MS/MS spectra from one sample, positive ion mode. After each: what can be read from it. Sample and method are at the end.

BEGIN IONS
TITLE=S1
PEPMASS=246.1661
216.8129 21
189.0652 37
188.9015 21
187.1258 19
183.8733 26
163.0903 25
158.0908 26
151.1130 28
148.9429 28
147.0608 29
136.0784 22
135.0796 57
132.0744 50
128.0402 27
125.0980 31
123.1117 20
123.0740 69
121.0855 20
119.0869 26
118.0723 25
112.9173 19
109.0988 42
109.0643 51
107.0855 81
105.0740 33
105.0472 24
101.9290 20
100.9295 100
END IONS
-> Fragments with one fitting formula: 121.0855 C5H13O3+. No confident formula. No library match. Retention time: 23.6 min.

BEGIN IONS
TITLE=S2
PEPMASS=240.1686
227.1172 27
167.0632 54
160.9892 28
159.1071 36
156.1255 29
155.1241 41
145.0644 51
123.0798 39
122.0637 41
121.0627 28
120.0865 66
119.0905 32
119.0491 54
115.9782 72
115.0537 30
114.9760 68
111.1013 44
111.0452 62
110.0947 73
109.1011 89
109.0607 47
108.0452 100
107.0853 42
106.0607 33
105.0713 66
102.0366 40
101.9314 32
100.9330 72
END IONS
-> Fragments with one fitting formula: 109.1011 C8H13+, 107.0853 C8H11+. No confident formula. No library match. Retention time: 23.4 min.

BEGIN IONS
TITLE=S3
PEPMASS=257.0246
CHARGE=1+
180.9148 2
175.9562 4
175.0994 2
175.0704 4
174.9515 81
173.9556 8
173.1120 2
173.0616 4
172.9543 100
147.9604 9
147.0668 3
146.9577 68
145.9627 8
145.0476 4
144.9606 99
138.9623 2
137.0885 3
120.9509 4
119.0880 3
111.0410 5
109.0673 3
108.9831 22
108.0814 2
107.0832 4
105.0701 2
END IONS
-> Likely inorganic or metal-containing ion. Retention time: 23.6 min.

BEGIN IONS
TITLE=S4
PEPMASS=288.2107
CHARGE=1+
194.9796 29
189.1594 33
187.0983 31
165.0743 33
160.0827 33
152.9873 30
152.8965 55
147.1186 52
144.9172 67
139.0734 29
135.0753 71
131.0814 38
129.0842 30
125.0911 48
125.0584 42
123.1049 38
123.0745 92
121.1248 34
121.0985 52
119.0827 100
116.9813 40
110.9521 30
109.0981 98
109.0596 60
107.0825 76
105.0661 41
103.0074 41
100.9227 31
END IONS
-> No confident formula. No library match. Retention time: 23.7 min.

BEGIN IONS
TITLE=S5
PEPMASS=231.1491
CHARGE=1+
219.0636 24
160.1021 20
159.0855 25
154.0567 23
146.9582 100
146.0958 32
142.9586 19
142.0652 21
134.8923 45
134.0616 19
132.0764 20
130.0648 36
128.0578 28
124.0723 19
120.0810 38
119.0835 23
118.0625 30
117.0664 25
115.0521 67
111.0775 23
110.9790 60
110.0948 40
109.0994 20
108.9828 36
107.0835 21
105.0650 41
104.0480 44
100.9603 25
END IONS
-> Fragments with one fitting formula: 146.0958 C10H12N+, 142.0652 C10H8N+, 130.0648 C9H8N+, 120.0810 C8H10N+. No confident formula. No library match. Retention time: 23.8 min.

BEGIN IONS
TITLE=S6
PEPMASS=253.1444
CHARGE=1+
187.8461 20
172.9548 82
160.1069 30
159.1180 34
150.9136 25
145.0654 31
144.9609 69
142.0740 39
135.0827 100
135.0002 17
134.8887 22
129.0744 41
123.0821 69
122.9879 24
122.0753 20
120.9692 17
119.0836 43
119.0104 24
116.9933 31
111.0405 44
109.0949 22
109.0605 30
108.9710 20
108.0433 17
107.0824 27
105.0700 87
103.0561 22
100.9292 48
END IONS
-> Tentative composition C14H21O4+. The call may need more than this one scan. Much of the strong signal is not assigned to this ion. Retention time: 23.4 min.

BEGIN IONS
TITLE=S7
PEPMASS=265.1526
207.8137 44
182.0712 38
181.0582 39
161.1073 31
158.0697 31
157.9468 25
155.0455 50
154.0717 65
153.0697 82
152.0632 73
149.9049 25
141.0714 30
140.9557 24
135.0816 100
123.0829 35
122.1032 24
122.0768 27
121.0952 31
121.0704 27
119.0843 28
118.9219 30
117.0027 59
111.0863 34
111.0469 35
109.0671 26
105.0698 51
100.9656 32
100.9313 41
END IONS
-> No confident formula. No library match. Retention time: 23.5 min.

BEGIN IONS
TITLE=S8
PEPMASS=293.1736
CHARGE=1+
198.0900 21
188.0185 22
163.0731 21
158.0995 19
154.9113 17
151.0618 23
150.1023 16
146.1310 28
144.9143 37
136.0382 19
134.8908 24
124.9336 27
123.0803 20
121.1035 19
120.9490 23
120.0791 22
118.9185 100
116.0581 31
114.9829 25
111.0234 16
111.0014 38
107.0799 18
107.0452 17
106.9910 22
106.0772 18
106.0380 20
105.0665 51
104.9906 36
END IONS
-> Fragments with one fitting formula: 150.1023 C8H12N3+. No confident formula. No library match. Retention time: 23.5 min.

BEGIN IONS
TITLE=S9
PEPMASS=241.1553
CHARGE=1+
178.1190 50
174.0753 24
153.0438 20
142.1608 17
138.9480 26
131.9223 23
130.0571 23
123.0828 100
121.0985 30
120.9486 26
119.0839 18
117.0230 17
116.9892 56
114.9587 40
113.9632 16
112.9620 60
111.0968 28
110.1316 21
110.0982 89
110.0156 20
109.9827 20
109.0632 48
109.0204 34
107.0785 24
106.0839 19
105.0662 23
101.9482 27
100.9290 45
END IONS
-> Tentative composition C12H21N2O3+. A better scan would help confirm this. Much of the strong signal is not assigned to this ion. Retention time: 23.7 min.

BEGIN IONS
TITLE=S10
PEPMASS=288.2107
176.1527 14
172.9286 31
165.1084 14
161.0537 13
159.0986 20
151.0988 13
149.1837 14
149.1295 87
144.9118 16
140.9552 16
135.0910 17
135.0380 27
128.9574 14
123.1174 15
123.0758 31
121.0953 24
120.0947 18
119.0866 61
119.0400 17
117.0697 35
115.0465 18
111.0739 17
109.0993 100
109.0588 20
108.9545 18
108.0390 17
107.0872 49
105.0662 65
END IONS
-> Fragments with one fitting formula: 123.1174 C9H15+. No confident formula. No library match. Retention time: 23.4 min.

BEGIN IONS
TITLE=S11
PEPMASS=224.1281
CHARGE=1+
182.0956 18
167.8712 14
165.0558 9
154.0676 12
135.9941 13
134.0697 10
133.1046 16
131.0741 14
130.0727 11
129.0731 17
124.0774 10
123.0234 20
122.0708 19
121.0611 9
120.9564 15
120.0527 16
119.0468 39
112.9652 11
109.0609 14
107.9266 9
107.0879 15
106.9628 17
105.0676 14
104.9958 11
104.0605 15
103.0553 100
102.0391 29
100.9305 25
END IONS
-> Tentative composition C12H18NO3+. Much of the strong signal is not assigned to this ion. Retention time: 23.8 min.

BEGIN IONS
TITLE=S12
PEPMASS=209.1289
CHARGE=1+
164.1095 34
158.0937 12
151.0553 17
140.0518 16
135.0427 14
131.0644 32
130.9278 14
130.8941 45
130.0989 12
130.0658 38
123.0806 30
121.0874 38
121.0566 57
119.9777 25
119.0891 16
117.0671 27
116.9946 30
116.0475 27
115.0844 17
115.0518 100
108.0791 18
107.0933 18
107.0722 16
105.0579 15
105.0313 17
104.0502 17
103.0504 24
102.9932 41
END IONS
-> Fragments with one fitting formula: 104.0502 C7H6N+, 103.0504 C3H7N2O2+. No confident formula. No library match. Retention time: 23.5 min.

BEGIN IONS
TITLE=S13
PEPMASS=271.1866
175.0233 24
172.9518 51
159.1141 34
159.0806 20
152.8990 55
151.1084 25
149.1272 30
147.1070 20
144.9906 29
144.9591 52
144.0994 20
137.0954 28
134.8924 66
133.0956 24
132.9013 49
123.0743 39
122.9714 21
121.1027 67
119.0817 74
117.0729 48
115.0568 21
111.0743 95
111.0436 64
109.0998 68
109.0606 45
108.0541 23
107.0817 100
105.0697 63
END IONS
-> Fragments with one fitting formula: 107.0817 C3H11N2O2+. No confident formula. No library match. Retention time: 23.3 min.

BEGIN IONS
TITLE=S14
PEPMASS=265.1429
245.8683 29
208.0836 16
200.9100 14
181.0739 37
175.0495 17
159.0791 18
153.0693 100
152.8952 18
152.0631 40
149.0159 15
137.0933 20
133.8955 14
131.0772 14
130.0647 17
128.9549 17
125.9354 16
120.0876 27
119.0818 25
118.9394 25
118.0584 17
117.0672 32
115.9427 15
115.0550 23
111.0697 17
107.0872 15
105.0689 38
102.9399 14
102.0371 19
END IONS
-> Likely formula C15H20O4 ([M+H]+, ion C15H21O4+). Much of the strong signal is not assigned to this ion. Retention time: 23.8 min.

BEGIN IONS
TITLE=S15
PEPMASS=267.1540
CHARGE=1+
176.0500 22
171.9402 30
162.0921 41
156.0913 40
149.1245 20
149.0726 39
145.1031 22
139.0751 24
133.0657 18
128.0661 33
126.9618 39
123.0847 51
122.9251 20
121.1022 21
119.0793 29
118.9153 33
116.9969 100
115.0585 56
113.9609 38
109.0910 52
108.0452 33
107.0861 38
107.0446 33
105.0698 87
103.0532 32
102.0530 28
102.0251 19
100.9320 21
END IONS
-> Fragments with one fitting formula: 108.0452 C6H6NO+, 107.0861 C8H11+, 105.0698 C8H9+. No confident formula. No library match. Retention time: 23.4 min.

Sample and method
Listed for the study as a whole: rat, mouse
Instrument: 6530 QTOF/MS
Preparation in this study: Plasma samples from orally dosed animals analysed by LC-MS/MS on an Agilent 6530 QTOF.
Material: plasma
Title: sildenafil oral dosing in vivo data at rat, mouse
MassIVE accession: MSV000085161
